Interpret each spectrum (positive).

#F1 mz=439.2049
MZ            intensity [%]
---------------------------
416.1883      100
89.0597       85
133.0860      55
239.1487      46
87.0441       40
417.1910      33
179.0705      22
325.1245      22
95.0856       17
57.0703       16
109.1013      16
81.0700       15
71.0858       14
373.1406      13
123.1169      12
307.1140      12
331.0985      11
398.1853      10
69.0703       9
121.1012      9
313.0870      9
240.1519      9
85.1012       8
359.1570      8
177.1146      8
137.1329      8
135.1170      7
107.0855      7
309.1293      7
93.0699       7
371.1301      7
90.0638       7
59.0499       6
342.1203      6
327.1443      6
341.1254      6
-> Low-mass fragments fit 137.1329 C10H17+, 135.1170 C10H15+, 123.1169 C9H15+, 121.1012 C9H13+, 109.1013 C8H13+, 107.0855 C8H11+, 95.0856 C7H11+, 93.0699 C7H9+, 89.0597 C4H9O2+, 87.0441 C4H7O2+, 85.1012 C6H13+, 81.0700 C6H9+, 71.0858 C5H11+, 69.0703 C5H9+, 59.0499 C3H7O+, 57.0703 C4H9+. No confident formula. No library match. Retention 5.7 min.

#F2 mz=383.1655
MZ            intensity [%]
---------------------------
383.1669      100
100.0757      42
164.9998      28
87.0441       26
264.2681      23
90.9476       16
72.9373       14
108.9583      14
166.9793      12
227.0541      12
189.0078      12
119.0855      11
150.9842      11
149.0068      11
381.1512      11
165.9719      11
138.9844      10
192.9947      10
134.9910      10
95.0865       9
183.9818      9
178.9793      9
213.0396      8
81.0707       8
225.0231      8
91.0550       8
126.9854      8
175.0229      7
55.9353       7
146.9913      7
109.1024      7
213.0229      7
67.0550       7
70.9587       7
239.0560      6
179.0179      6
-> Reads as iron adduct ion (FeC14H35N2O4S+). Retention 5.7 min.

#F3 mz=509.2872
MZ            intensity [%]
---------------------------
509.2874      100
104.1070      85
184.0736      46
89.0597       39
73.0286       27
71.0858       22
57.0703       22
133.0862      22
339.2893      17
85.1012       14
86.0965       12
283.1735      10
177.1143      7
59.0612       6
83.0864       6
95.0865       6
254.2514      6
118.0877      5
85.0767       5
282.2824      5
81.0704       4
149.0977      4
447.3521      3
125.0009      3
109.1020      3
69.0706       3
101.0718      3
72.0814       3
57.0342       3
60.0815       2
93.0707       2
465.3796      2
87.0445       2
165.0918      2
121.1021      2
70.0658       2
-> Low-mass fragments fit 104.1070 C5H14NO+, 95.0865 C7H11+, 89.0597 C4H9O2+, 86.0965 C5H12N+, 85.1012 C6H13+, 85.0767 C4H9N2+, 83.0864 C6H11+, 81.0704 C6H9+, 73.0286 C3H5O2+, 71.0858 C5H11+, 59.0612 C2H7N2+, 57.0703 C4H9+. No confident formula. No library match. Retention 5.7 min.

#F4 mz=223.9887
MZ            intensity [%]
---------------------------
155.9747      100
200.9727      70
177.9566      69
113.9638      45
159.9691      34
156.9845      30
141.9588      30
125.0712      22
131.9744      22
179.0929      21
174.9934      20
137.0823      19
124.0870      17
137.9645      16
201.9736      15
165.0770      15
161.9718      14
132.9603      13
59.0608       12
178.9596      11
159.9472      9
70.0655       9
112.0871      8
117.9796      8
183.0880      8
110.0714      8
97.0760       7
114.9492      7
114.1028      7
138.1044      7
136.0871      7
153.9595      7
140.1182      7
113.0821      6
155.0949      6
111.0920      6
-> Reads as inorganic or metal-containing ion. Retention 5.7 min.

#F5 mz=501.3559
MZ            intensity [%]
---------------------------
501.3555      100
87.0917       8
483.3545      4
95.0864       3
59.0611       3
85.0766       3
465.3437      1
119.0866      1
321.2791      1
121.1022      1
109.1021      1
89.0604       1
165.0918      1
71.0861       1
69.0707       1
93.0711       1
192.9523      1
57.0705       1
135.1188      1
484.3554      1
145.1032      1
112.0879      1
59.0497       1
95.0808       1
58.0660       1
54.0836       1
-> The ion is C29H50NaO5+. This scan alone may not settle the call. Retention 5.7 min.

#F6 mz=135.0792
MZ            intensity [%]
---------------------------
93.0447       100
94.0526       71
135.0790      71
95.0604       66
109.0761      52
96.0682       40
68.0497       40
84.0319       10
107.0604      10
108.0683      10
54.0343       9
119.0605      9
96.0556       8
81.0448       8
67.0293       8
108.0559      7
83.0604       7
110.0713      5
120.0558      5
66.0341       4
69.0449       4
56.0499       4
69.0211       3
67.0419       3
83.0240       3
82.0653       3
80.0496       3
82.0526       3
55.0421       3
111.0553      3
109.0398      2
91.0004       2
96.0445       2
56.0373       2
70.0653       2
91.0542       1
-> Low-mass fragments fit 107.0604 C6H7N2+, 95.0604 C5H7N2+, 93.0447 C5H5N2+, 81.0448 C4H5N2+, 68.0497 C4H6N+, 67.0293 C3H3N2+. No confident formula. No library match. Retention 5.7 min.

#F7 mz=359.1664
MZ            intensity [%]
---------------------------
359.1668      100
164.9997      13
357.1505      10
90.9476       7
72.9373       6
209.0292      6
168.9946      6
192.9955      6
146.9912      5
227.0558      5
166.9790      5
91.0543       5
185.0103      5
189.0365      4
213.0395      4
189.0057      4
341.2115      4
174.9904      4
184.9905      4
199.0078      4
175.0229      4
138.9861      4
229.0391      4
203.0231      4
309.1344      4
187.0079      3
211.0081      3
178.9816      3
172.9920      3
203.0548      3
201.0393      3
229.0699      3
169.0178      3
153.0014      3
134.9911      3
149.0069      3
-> Reads as iron adduct ion (FeC17H34NOCl+). This scan alone may not settle the call. Retention 5.7 min.

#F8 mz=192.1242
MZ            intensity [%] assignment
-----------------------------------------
192.1248      100           C9H14N5+ (precursor)
151.0997      75
110.0714      72            C5H8N3+ (loss of C4H6N2)
150.1045      50
109.0761      48            C6H9N2+ (loss of C3H5N3)
111.0916      43            C6H11N2+ (loss of C3H3N3)
112.0871      40            C5H10N3+ (loss of C4H4N2)
149.0841      38
136.0870      33            C7H10N3+ (loss of C2H4N2)
175.0980      30            C9H11N4+ (loss of NH3)
134.0712      29            C7H8N3+ (loss of C2H6N2)
124.0870      27            C6H10N3+ (loss of C3H4N2)
111.0797      24
83.0604       22            C4H7N2+ (loss of C5H7N3)
153.1137      19            C7H13N4+ (loss of C2HN)
59.0608       19            C2H7N2+ (loss of C7H7N3)
70.0654       19            C4H8N+ (loss of C5H6N4)
97.0760       18            C5H9N2+ (loss of C4H5N3)
138.1025      17            C7H12N3+ (loss of C2H2N2)
68.0498       16            C4H6N+ (loss of C5H8N4)
135.0444      16
85.0760       16            C4H9N2+ (loss of C5H5N3)
95.0613       15            C5H7N2+ (loss of C4H7N3)
122.0714      15            C6H8N3+ (loss of C3H6N2)
152.1070      14
177.1134      14
152.1201      14
108.0557      14            C5H6N3+ (loss of C4H8N2)
56.0499       13            C3H6N+ (loss of C6H8N4)
165.1135      13            C8H13N4+ (loss of HCN)
148.0869      12            C8H10N3+ (loss of CH4N2)
81.0448       12            C4H5N2+ (loss of C5H9N3)
150.0909      12            C7H10N4+•
107.0602      11            C6H7N2+ (loss of C3H7N3)
155.0814      11
135.0933      11
-> The ion is C9H14N5+. Retention 5.7 min.

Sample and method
Organism or sample type: Mus musculus
Mass spectrometer: Q-Exactive
Study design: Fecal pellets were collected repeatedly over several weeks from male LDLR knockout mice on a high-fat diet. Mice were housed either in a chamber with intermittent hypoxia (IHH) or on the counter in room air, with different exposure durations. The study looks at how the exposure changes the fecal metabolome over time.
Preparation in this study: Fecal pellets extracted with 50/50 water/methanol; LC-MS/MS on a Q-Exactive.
Sample: time: collection 10; treatment: room air control; genotype: LDLR knockout; setting: On counter; material: feces; dose: 6 weeks; extract: 50/50 water/methanol; medium: high-fat diet; cage: 7; latitude and longitude as deposited: 32.84 N, 117.26 W
Study: Mouse Fecal Metabolites
MassIVE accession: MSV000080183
